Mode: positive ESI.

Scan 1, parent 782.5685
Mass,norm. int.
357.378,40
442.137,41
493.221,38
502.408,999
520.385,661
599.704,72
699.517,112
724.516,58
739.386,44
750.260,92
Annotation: Best ion formula, uncertain: C44H81NO8P+. This scan alone may not settle the call. Elutes at 86.4 min. CE 35.

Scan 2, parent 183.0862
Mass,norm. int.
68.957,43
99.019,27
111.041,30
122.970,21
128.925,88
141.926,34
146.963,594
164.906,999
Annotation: Best ion formula, uncertain: C6H15O6+. Some main peaks are unassigned, so the spectrum may be mixed. Elutes at 86.4 min. CE 35.

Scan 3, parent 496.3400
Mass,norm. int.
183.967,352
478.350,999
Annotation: Best ion formula, uncertain: C24H51NO7P+. This scan alone may not settle the call. Some main peaks are unassigned, so the spectrum may be mixed. Elutes at 86.7 min. CE 35.

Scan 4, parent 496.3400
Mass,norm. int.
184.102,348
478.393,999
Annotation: Best ion formula, uncertain: C24H51NO7P+. This scan alone may not settle the call. Some main peaks are unassigned, so the spectrum may be mixed. Elutes at 86.7 min. CE 35.

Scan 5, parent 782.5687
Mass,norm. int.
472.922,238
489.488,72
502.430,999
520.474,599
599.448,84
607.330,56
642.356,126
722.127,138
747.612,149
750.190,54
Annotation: Probably PC 36:4, C44H80NO8P, as [M+H]+. (p = 0.74). Elutes at 86.8 min. CE 35.
Fragment ions: 520.474 C33H62NO3+

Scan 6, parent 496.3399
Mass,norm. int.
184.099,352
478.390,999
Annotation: Best ion formula, uncertain: C24H51NO7P+. This scan alone may not settle the call. Some main peaks are unassigned, so the spectrum may be mixed. Elutes at 86.8 min. CE 35.

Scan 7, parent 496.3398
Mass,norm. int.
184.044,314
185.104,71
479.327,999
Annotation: Best ion formula, uncertain: C24H51NO7P+. This scan alone may not settle the call. Some main peaks are unassigned, so the spectrum may be mixed. Elutes at 86.8 min. CE 35.

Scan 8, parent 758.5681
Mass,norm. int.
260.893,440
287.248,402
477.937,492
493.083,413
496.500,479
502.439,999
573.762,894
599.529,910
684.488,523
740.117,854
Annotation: Best ion formula, uncertain: C42H81NO8P+. This scan alone may not settle the call. Some main peaks are unassigned, so the spectrum may be mixed. Elutes at 86.8 min. CE 35.

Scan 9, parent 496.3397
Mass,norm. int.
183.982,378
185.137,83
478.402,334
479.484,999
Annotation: Best ion formula, uncertain: C24H51NO7P+. This scan alone may not settle the call. Some main peaks are unassigned, so the spectrum may be mixed. Elutes at 86.9 min. CE 35.

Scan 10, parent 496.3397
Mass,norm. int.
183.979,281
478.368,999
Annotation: Best ion formula, uncertain: C24H51NO7P+. This scan alone may not settle the call. Some main peaks are unassigned, so the spectrum may be mixed. Elutes at 87.1 min. CE 35.

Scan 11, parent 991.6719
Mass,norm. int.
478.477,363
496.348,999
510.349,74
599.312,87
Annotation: Best ion formula, uncertain: C48H101N2O14P2+. (p = 0.57). Elutes at 87.1 min. CE 35.

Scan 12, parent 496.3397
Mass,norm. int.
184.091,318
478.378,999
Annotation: Best ion formula, uncertain: C24H51NO7P+. Some main peaks are unassigned, so the spectrum may be mixed. Elutes at 87.2 min. CE 35.

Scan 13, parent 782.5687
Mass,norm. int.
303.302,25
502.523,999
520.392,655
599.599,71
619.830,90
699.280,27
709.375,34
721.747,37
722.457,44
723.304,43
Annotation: Best ion formula, uncertain: C44H81NO8P+. Elutes at 87.3 min. CE 35.

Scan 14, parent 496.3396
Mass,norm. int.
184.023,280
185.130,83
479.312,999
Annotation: Best ion formula, uncertain: C24H51NO7P+. This scan alone may not settle the call. (p = 0.88). Elutes at 87.3 min. CE 35.
Fragment ions: 479.312 C24H48O7P+ (loss of NH3)

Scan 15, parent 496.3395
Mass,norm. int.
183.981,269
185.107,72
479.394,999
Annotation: Best ion formula, uncertain: C24H51NO7P+. This scan alone may not settle the call. Some main peaks are unassigned, so the spectrum may be mixed. Elutes at 87.4 min. CE 35.

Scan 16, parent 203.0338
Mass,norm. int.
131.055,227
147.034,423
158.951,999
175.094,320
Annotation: Best ion formula, uncertain: C11H7O4+. This scan alone may not settle the call. Some main peaks are unassigned, so the spectrum may be mixed. Elutes at 87.4 min. CE 35.

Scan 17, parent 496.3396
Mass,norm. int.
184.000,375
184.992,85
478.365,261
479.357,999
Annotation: Best ion formula, uncertain: C24H51NO7P+. Some main peaks are unassigned, so the spectrum may be mixed. Elutes at 87.5 min. CE 35.

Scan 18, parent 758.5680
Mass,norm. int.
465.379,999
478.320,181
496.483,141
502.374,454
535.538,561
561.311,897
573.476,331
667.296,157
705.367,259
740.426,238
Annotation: Best ion formula, uncertain: C42H81NO8P+. Elutes at 87.5 min. CE 35.

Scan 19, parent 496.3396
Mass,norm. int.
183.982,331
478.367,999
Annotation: Ion formula C24H51NO7P+; adduct and structure open. Some main peaks are unassigned, so the spectrum may be mixed. Elutes at 87.6 min. CE 35.

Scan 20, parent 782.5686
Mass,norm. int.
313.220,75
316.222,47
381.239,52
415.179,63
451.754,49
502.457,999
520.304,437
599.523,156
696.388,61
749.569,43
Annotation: Best ion formula, uncertain: C44H81NO8P+. Elutes at 87.6 min. CE 35.

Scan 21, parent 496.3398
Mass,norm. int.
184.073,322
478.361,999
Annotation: Best ion formula, uncertain: C24H51NO7P+. This scan alone may not settle the call. Some main peaks are unassigned, so the spectrum may be mixed. Elutes at 87.6 min. CE 35.

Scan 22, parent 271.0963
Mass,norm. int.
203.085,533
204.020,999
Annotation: Ion formula C16H15O4+; adduct and structure open. This scan alone may not settle the call. Elutes at 87.8 min. CE 35.

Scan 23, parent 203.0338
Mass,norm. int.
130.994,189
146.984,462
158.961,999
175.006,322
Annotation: Best ion formula, uncertain: C11H7O4+. Some main peaks are unassigned, so the spectrum may be mixed. Elutes at 87.8 min. CE 35.

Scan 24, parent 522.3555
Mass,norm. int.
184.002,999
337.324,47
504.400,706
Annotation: Best ion formula, uncertain: C26H53NO7P+. This scan alone may not settle the call. Elutes at 87.8 min. CE 35.

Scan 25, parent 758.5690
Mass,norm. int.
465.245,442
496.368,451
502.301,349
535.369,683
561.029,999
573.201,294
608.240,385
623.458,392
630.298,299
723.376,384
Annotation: Best ion formula, uncertain: C42H81NO8P+. Some main peaks are unassigned, so the spectrum may be mixed. Elutes at 87.8 min. CE 35.

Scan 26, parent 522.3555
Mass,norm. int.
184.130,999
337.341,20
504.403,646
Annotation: Best ion formula, uncertain: C26H53NO7P+. This scan alone may not settle the call. Some main peaks are unassigned, so the spectrum may be mixed. Elutes at 87.9 min. CE 35.

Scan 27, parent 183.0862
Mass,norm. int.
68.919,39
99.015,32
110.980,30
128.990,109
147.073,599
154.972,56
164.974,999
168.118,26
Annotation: Reads as siloxane background ion. This scan alone may not settle the call. (p = 0.93). Elutes at 87.9 min. CE 35.

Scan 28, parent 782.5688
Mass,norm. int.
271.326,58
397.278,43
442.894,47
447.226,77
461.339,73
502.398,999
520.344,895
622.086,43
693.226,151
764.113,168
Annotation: Best ion formula, uncertain: C44H81NO8P+. Elutes at 88.1 min. CE 35.

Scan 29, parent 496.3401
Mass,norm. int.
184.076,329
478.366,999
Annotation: Best ion formula, uncertain: C24H51NO7P+. Some main peaks are unassigned, so the spectrum may be mixed. Elutes at 88.2 min. CE 35.

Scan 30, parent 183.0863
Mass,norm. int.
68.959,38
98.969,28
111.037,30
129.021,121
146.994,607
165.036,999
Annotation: Best ion formula, uncertain: C6H15O6+. Some main peaks are unassigned, so the spectrum may be mixed. Elutes at 88.4 min. CE 35.

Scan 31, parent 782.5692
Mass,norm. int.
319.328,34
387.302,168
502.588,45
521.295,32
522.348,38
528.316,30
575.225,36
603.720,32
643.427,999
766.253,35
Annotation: Best ion formula, uncertain: C44H81NO8P+. Elutes at 88.5 min. CE 35.

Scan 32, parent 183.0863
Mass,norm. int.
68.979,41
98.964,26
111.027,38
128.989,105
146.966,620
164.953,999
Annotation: Best ion formula, uncertain: C6H15O6+. Some main peaks are unassigned, so the spectrum may be mixed. Elutes at 88.9 min. CE 35.

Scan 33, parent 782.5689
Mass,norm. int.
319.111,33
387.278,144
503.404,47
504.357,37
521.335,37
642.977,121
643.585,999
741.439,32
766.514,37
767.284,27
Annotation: Best ion formula, uncertain: C44H81NO8P+. Elutes at 89.0 min. CE 35.

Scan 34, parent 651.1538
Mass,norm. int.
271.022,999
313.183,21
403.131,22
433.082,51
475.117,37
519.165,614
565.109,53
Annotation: Tentative formulas, best first: C23H32N4O16P+ (score 0.17, explains 92%). Elutes at 89.1 min. CE 35.

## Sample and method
Listed for the study as a whole: Petroselinum crispum, blank sample
Acquired on: LTQ-FT (Thermo Fisher Scientific)
Sample metadata: tissue: shoot; organism: Petroselinum crispum; cultivar: Paramount; treatment: greenhouse grown, 34S labeled
Data set: LC-MS analysis of parsley
